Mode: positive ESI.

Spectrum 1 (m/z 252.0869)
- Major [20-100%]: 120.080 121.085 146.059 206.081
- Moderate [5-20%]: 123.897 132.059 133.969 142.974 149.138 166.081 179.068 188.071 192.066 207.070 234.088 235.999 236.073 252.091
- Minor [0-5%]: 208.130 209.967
Ion C12H14NO5+, likely [M+H]+ of C12H13NO5; structure open. tR 2.0 min.
Peaks: 120.080 C8H10N+; 146.059 C9H8NO+; 179.068 C10H11O3+ (C2H3NO2 lost); 188.071 C11H10NO2+ (CH2O2 + H2O lost); 192.066 C10H10NO3+ (C2H4O2 lost); 206.081 C11H12NO3+ (CH2O2 lost)
Candidates for C12H13NO5 [M+H]+, with the chance of each: n-carboxyacetyl-d-phenylalanine, O=C(O)CC(=O)NC(Cc1ccccc1)C(=O)O: 26%; 2-[(2-methoxy-2-oxoacetyl)amino]-3-phenylpropanoic acid, COC(=O)C(=O)NC(Cc1ccccc1)C(=O)O (in silico): 6%; other: 68%

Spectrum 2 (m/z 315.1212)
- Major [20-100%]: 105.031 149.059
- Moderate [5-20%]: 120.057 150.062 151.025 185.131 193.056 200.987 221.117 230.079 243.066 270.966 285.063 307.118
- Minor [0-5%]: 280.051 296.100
[M+H]+ of C18H18O5; best candidate, uncertain: Diethylene glycol dibenzoate, O=C(OCCOCCOC(=O)c1ccccc1)c1ccccc1. This scan alone may not settle the call. tR 2.0 min.
Peaks: 149.059 C9H9O2+; 185.131 C14H17+; 243.066 C14H11O4+ (C4H8O lost)
Candidates for C18H18O5 [M+H]+, with the chance of each: Diethylene glycol dibenzoate, O=C(OCCOCCOC(=O)c1ccccc1)c1ccccc1: 69%; other: 31%

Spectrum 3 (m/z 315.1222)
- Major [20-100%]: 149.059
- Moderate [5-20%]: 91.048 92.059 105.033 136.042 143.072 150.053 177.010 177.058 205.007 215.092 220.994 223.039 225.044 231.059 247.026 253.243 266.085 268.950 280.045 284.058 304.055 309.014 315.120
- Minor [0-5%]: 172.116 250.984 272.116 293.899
[M+H]+ of C18H18O5; a weak lead is Diethylene glycol dibenzoate, O=C(OCCOCCOC(=O)c1ccccc1)c1ccccc1 or something close to it. tR 2.1 min.
Peaks: 105.033 C7H5O+; 149.059 C9H9O2+; 215.092 C10H15O5+; 315.120 C18H19O5+ (precursor)
Candidates for C18H18O5 [M+H]+, with the chance of each: Diethylene glycol dibenzoate, O=C(OCCOCCOC(=O)c1ccccc1)c1ccccc1: 43%; other: 57%

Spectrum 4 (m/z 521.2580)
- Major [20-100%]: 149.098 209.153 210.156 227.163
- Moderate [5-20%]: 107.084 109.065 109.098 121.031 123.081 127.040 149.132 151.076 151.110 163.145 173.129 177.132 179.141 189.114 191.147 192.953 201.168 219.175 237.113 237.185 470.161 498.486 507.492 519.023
Ion C24H41O12+, likely [M+H]+ of C24H40O12; structure open. Class: Fatty Acyls. tR 2.1 min.
Peaks: 109.065 C7H9O+; 123.081 C8H11O+; 127.040 C6H7O3+; 149.132 C11H17+; 151.076 C9H11O2+; 179.141 C12H19O+; 209.153 C13H21O2+; 219.175 C15H23O+; 227.163 C13H23O3+; 237.113 C13H17O4+; 237.185 C15H25O2+
Candidates for C24H40O12 [M+H]+, with the chance of each: CC1=CC(=O)CC(C)(C)C1(O)CCC(C)OC1OC(COC2OC(CO)C(O)C2O)C(O)C(O)C1O: 38%; CC(C=CC1(O)C(C)CC(=O)CC1(C)C)OC1OC(COC2OCC(O)C(O)C2O)C(O)C(O)C1O: 9%; 7,8-Dihydrovomifoliol 9-[apiosyl-(1->6)-glucoside], CC1=CC(=O)CC(C)(C)C1(O)CCC(C)OC1OC(COC2OCC(O)(CO)C2O)C(O)C(O)C1O: 4%; other: 49%

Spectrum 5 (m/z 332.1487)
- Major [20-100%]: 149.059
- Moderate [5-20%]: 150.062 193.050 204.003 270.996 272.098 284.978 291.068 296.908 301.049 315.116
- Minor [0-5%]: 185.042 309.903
Ion C18H22NO5+, likely [M+NH4]+ of C18H18O5; structure open. tR 2.1 min.
Peaks: 149.059 C9H9O2+; 193.050 C10H9O4+
Candidates for C18H18O5 [M+NH4]+, with the chance of each: Diethylene glycol dibenzoate, O=C(OCCOCCOC(=O)c1ccccc1)c1ccccc1: 19%; other: 81%

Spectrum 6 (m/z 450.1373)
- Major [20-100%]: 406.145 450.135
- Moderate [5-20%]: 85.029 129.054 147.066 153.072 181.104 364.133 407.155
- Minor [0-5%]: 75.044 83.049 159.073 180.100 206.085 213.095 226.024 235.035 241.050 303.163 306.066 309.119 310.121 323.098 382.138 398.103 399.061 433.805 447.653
Ranked ion formulas (unconfirmed): C25H24NO5S+, score 0.27. Losses from the precursor: CO2 to 406.145, C3H2O3 to 364.133, C2H8NO4P to 309.119. Small ions: 85.029 C4H5O2+, 75.044 C3H7O2+. tR 2.1 min.

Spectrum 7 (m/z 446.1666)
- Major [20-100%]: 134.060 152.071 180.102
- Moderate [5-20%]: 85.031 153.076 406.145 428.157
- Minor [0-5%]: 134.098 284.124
Ion formula probably C19H28NO11+. tR 2.2 min.
Peaks: 134.060 C8H8NO+; 152.071 C8H10NO2+; 180.102 C10H14NO2+; 428.157 C19H26NO10+ (H2O lost)
Candidates for C19H27NO11 [M+H]+, with the chance of each: Lucuminamide, NC(=O)C(OC1OC(COC2OCC(O)C(O)C2O)C(O)C(O)C1O)c1ccccc1: 31%; other: 69%

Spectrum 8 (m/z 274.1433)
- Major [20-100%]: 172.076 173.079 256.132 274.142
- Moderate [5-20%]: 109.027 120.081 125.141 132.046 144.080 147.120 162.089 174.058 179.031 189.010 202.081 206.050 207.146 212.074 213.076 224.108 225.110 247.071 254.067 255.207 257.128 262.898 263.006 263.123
Ion formula probably C16H20NO3+. tR 2.2 min.

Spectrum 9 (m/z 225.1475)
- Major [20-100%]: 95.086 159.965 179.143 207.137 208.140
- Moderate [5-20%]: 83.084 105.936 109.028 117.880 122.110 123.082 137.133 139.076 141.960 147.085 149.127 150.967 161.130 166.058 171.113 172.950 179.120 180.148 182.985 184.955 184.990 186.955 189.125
Ion formula probably C13H21O3+. tR 2.2 min.
Peaks: 95.086 C7H11+; 109.028 C6H5O2+; 137.133 C10H17+ (C3H4O3 lost); 139.076 C8H11O2+ (C5H10O lost); 179.143 C12H19O+ (CH2O2 lost); 207.137 C13H19O2+ (H2O lost)

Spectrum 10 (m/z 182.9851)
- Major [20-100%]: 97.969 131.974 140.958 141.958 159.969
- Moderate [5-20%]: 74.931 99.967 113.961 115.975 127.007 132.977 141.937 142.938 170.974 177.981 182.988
Reads as inorganic or metal-containing ion. tR 2.3 min.

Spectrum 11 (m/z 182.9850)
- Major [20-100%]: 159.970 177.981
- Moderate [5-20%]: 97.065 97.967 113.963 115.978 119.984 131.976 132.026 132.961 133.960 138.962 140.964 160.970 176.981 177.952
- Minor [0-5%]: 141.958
Reads as inorganic or metal-containing ion. tR 2.3 min.

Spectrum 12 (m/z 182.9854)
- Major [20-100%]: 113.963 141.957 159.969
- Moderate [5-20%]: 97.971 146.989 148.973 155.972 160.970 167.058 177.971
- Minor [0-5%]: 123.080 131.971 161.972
Reads as inorganic or metal-containing ion. tR 2.4 min.

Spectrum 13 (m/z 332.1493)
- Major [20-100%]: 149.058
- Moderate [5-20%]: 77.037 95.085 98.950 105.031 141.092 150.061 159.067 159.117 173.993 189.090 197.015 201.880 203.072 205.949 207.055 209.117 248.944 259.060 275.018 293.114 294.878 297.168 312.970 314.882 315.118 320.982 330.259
Ion formula probably C18H22NO5+. Some main peaks are unassigned, so the spectrum may be mixed. tR 2.4 min.

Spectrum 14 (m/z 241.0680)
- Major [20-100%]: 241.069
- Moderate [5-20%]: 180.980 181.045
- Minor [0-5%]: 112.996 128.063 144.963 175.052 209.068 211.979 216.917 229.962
The ion is C9H14NaO6+. This scan alone may not settle the call. tR 2.4 min.

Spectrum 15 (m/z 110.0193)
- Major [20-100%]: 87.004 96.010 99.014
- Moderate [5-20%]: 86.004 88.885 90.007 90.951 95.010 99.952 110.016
Probably not a sample metabolite as such: magnesium adduct ion, MgC2H7O2Na+. tR 2.4 min.

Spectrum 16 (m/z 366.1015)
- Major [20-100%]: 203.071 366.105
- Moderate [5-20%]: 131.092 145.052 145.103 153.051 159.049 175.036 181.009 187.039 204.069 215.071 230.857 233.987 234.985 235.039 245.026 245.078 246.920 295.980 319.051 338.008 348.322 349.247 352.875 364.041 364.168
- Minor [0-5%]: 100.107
Ion C17H20NO6S+, likely [M+H]+ of C17H19NO6S; structure open. Class: Coumarins and derivatives. This scan alone may not settle the call. tR 2.4 min.
Peaks: 187.039 C11H7O3+; 203.071 C12H11O3+; 204.069 C8H14NO3S+; 215.071 C13H11O3+; 245.026 C13H9O3S+
Candidates for C17H19NO6S [M+H]+, with the chance of each: CC1(C)Oc2ccc3ccc(=O)oc3c2C(SCC(N)C(=O)O)C1O (in silico): 15%; other: 85%

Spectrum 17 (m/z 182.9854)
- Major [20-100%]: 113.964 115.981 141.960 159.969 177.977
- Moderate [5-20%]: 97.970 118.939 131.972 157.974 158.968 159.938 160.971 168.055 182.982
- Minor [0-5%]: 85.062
Reads as inorganic or metal-containing ion. tR 2.4 min.

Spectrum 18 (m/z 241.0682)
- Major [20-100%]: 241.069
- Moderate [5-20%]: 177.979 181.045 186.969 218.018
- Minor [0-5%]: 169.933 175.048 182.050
The ion is C9H14NaO6+. This scan alone may not settle the call. tR 2.5 min.

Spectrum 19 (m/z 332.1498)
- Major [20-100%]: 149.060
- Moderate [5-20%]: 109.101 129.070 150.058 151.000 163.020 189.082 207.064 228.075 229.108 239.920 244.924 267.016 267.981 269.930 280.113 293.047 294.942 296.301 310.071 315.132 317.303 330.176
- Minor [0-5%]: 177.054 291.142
Ion formula probably C18H22NO5+. tR 2.5 min.
Peaks: 109.101 C8H13+; 129.070 C10H9+; 149.060 C9H9O2+; 177.054 C10H9O3+; 207.064 C11H11O4+; 229.108 C11H17O5+

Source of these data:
Species: Citrus sinensis
Mass spectrometer: maXis 4G
Preparation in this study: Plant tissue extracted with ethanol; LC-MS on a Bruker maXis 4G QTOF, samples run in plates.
Strain: Ruby Red
Hlb disease rating: 1
Genotype: rootstock: 897 (Cleo x Flying Dragon Trifoliate)
Material: Roots
Health: Non-Survivor
Title: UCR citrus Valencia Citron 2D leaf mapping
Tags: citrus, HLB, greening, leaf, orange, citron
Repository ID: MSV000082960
